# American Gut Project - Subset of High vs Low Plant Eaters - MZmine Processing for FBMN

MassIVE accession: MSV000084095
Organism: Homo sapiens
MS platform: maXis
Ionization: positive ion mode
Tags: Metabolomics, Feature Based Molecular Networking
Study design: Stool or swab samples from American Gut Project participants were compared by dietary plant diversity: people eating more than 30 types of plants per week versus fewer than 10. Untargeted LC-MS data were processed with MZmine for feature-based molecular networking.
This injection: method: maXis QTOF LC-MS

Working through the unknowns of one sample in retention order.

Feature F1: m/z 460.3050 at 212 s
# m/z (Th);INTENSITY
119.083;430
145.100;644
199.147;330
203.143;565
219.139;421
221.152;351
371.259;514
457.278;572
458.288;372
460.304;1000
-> Composition C27H42NO5+; not identified further.

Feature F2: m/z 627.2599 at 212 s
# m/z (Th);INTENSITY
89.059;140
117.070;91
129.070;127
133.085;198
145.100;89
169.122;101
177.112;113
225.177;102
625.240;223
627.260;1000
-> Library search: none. No confident formula. Fragments with one fitting formula: 145.100 C11H13+, 129.070 C10H9+, 117.070 C9H9+, 89.059 C4H9O2+. Often a marker: 89.059 (polyethylene glycol unit); isomers are possible.

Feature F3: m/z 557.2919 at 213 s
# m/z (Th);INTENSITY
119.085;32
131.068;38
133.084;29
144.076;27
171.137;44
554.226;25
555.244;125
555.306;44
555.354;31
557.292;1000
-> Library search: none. No confident formula. Fragments with one fitting formula: 171.137 C10H19O2+, 144.076 C5H10N3O2+, 119.085 C9H11+.
